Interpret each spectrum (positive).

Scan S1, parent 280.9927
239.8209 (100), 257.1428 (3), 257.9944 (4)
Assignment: Reads as inorganic or metal-containing ion. Elutes at 603 s. Collision energy 35.

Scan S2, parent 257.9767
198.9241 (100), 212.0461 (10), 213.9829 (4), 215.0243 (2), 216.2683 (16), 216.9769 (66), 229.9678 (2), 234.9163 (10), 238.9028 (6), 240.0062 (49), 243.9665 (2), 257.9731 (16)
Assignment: Reads as inorganic or metal-containing ion. Elutes at 604 s. Collision energy 35.

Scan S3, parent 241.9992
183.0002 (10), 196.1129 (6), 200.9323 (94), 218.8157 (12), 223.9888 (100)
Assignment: Reads as inorganic or metal-containing ion. A better scan would help confirm this. Elutes at 604 s. Collision energy 35.

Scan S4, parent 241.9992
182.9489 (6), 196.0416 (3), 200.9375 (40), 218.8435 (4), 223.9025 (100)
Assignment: Reads as inorganic or metal-containing ion. Elutes at 606 s. Collision energy 35.

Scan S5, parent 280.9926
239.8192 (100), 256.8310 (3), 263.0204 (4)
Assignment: Reads as inorganic or metal-containing ion. Elutes at 607 s. Collision energy 35.

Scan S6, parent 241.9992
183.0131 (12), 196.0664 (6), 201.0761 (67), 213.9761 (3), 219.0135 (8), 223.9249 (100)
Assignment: Reads as inorganic or metal-containing ion. A better scan would help confirm this. Elutes at 608 s. Collision energy 35.

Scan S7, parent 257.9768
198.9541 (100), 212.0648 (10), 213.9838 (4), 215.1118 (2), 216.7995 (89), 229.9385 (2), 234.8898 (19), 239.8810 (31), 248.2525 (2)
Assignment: Reads as inorganic or metal-containing ion. Elutes at 608 s. Collision energy 35.

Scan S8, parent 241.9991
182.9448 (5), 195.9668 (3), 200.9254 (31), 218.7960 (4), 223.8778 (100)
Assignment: Reads as inorganic or metal-containing ion. A better scan would help confirm this. Elutes at 609 s. Collision energy 35.

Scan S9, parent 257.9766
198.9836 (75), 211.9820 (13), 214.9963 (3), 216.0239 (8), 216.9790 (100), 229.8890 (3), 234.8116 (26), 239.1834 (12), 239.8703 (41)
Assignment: Reads as inorganic or metal-containing ion. Elutes at 610 s. Collision energy 35.

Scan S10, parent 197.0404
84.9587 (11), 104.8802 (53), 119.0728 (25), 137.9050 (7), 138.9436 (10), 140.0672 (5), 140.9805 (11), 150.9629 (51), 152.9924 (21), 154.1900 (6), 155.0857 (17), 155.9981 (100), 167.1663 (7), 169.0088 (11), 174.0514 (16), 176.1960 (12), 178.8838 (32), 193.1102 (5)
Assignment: Mass differences fit C2H4 to 169.0088. Elutes at 610 s. Collision energy 35.

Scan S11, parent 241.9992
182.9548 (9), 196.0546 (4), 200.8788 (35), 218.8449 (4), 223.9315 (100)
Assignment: Reads as inorganic or metal-containing ion. Elutes at 612 s. Collision energy 35.

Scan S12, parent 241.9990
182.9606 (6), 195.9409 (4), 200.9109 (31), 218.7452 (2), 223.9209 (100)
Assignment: Reads as inorganic or metal-containing ion. Elutes at 613 s. Collision energy 35.

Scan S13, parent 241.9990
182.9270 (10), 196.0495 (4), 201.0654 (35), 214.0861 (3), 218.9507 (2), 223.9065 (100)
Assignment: Reads as inorganic or metal-containing ion. A better scan would help confirm this. The spectrum may be mixed. Elutes at 616 s. Collision energy 35.

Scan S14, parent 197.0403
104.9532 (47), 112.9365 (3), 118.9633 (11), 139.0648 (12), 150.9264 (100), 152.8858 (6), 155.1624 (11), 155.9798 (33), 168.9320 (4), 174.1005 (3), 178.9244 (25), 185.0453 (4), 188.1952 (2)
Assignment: Reads as inorganic or metal-containing ion. Elutes at 620 s. Collision energy 35.

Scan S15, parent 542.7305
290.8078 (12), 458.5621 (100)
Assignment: Reads as inorganic or metal-containing ion. Elutes at 636 s. Collision energy 35.

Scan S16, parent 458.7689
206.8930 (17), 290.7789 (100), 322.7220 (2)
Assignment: Reads as inorganic or metal-containing ion. A better scan would help confirm this. Elutes at 637 s. Collision energy 35.

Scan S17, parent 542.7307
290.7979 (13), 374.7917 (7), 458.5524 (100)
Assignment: Reads as inorganic or metal-containing ion. A better scan would help confirm this. Elutes at 638 s. Collision energy 35.

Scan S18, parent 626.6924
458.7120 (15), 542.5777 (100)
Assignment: Reads as inorganic or metal-containing ion. Elutes at 639 s. Collision energy 35.

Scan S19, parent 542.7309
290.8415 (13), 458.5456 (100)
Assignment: Reads as inorganic or metal-containing ion. A better scan would help confirm this. Elutes at 640 s. Collision energy 35.

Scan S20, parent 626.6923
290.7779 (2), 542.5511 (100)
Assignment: Reads as inorganic or metal-containing ion. Elutes at 641 s. Collision energy 35.

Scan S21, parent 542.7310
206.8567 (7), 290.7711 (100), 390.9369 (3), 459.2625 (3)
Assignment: Reads as inorganic or metal-containing ion. A better scan would help confirm this. Elutes at 641 s. Collision energy 35.

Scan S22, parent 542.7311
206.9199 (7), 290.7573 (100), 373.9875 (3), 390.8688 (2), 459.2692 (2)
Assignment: Reads as inorganic or metal-containing ion. Elutes at 643 s. Collision energy 35.

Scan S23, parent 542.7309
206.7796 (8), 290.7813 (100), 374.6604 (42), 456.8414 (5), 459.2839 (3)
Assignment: Reads as inorganic or metal-containing ion. Elutes at 648 s. Collision energy 35.

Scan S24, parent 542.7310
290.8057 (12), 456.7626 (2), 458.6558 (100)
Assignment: Reads as inorganic or metal-containing ion. A better scan would help confirm this. Elutes at 650 s. Collision energy 35.

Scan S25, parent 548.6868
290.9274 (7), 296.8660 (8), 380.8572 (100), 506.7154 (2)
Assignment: Reads as inorganic or metal-containing ion. Elutes at 652 s. Collision energy 35.

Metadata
Listed for the study as a whole: Petroselinum crispum, blank sample
MS platform: LTQ-FT (Thermo Fisher Scientific)
Run details: organism: Petroselinum crispum; treatment: cultivation shelf grown; cultivar: Paramount; tissue: shoot
Project: LC-MS analysis of parsley
Repository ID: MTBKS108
